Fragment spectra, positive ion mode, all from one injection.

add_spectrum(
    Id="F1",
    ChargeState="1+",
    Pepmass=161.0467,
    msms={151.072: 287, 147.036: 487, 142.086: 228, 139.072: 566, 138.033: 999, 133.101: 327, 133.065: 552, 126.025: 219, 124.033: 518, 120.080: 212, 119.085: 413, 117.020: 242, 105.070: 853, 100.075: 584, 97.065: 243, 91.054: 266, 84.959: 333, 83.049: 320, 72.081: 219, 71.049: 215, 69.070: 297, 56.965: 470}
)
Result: Low-mass fragments fit 100.075 C5H10NO+, 97.065 C6H9O+, 91.054 C7H7+, 83.049 C5H7O+, 72.081 C4H10N+, 71.049 C4H7O+, 69.070 C5H9+. It comes off at 0.7 min.

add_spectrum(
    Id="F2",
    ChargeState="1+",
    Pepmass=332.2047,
    msms={308.899: 316, 304.189: 186, 291.063: 590, 286.060: 738, 269.117: 409, 268.047: 628, 227.105: 338, 185.164: 520, 182.044: (370, "C8H8NO4+ loss of C8H22O2"), 174.038: (374, "C6H8NO5+ loss of C10H22O"), 141.054: (312, "C7H9O3+ loss of C9H21NO3"), 135.116: (329, "C10H15+ loss of C6H15NO6"), 123.044: (181, "C7H7O2+"), 121.101: 178, 113.059: (307, "C6H9O2+"), 109.101: (609, "C8H13+"), 95.085: (346, "C7H11+"), 95.049: (345, "C6H7O+"), 86.096: 999, 81.070: (357, "C6H9+"), 72.081: 466, 69.070: (174, "C5H9+")}
)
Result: Tentative composition C16H30NO6+. This scan alone may not settle the call. Estimated probability 0.70. It comes off at 0.7 min.

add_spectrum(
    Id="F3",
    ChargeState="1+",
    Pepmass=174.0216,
    msms={174.022: (840, "C6H8NO3S+ (precursor)"), 157.015: 50, 156.011: (999, "C6H6NO2S+ loss of H2O"), 150.014: 32, 131.041: 116, 128.016: 33, 122.036: 50, 109.101: 108, 100.075: 61, 86.096: 34, 67.054: (91, "C5H7+ loss of CHNO3S"), 56.965: 52}
)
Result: Tentative composition C6H8NO3S+. Estimated probability 0.64. It comes off at 0.7 min.
Ranked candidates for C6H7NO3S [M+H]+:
2-(1-hydroxyethyl)-1,3-thiazole-4-carboxylic acid, CC(O)c1nc(C(=O)O)cs1: 14%
none of these: 86%

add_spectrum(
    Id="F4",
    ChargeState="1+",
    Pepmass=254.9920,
    msms={254.992: (70, "C6H11N2O3S3+ (precursor)"), 237.965: (310, "C6H8NO3S3+ loss of NH3"), 237.185: 34, 203.978: (150, "C6H6NO3S2+ loss of H5NS"), 175.025: 33, 174.022: (999, "C6H8NO3S+ loss of H3NS2"), 156.011: 34, 153.999: (91, "C3H8NO2S2+ loss of C3H3NOS"), 142.049: 46, 129.995: 35, 122.027: (93, "C3H8NO2S+ loss of C3H3NOS2"), 105.978: (361, "C2H4NS2+ loss of C4H7NO3S"), 95.085: 30, 74.006: (60, "C2H4NS+ loss of C4H7NO3S2")}
)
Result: Ion C6H11N2O3S3+, likely [M+H]+ of C6H10N2O3S3; structure open. Estimated probability 0.74. It comes off at 0.7 min.
Ranked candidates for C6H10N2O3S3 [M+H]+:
NC1CSSSCC(C(=O)O)NC1=O (in silico): 11%
none of these: 89%

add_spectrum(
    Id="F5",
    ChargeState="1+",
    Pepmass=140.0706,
    msms={140.069: (999, "C7H10NO2+ (precursor)"), 122.060: (85, "C7H8NO+ loss of H2O"), 121.076: 257, 116.966: 392, 112.075: (235, "C6H10NO+ loss of CO"), 111.044: (98, "C6H7O2+ loss of CH3N"), 98.060: (124, "C5H8NO+ loss of C2H2O"), 97.065: (198, "C6H9O+ loss of HNCO"), 95.085: 169, 95.049: (184, "C6H7O+ loss of CH3NO"), 93.070: 108, 86.060: (114, "C4H8NO+ loss of C3H2O"), 83.049: (100, "C5H7O+ loss of C2H3NO"), 81.070: (70, "C6H9+ loss of CHNO2"), 80.049: (93, "C5H6N+ loss of C2H4O2"), 79.054: (81, "C6H7+ loss of CH3NO2"), 74.096: 248, 70.065: (66, "C4H8N+ loss of C3H2O2"), 69.070: (121, "C5H9+ loss of C2HNO2"), 69.033: (82, "C4H5O+ loss of C3H5NO"), 67.054: (103, "C5H7+ loss of C2H3NO2"), 55.018: (78, "C3H3O+ loss of C4H7NO")}
)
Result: Tentative composition C7H10NO2+. Estimated probability 0.78. It comes off at 0.7 min.

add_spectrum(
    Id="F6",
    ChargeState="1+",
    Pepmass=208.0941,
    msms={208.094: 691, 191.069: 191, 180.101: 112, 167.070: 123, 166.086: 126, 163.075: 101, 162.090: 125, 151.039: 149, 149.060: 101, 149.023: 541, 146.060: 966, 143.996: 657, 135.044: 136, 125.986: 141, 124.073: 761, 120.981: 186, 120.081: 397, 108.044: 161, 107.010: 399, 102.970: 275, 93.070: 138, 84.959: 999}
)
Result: Composition C9H15NNaO3+; not identified further. Another ion of the same compound would help confirm this. It comes off at 0.8 min.

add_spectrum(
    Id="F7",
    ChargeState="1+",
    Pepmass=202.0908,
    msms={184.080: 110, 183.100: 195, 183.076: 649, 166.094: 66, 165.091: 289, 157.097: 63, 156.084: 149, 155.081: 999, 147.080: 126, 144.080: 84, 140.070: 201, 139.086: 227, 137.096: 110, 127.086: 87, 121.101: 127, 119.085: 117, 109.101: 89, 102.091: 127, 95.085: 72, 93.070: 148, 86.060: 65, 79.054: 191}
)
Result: Low-mass fragments fit 140.070 C7H10NO2+, 137.096 C9H13O+, 109.101 C8H13+, 102.091 C5H12NO+, 95.085 C7H11+, 93.070 C7H9+, 86.060 C4H8NO+, 79.054 C6H7+. It comes off at 0.8 min.

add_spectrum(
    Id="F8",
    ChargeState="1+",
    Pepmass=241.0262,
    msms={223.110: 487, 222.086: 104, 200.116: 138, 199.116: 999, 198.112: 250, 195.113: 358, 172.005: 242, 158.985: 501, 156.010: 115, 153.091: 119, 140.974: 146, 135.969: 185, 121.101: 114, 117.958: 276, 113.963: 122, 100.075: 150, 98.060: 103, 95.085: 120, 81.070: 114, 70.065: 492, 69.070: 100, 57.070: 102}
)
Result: Low-mass fragments fit 98.060 C5H8NO+, 81.070 C6H9+. It comes off at 0.8 min.

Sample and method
Organism: Alternaria
Instrument: Q Exactive
Study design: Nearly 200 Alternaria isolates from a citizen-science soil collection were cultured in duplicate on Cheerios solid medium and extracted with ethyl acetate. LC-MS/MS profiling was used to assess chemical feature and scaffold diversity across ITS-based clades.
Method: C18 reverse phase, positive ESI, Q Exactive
Time: 3 weeks
Extract: ethyl acetate
Material: fungal culture extract
Data set: Chemical and Genetic Fungal Diversity
Accession: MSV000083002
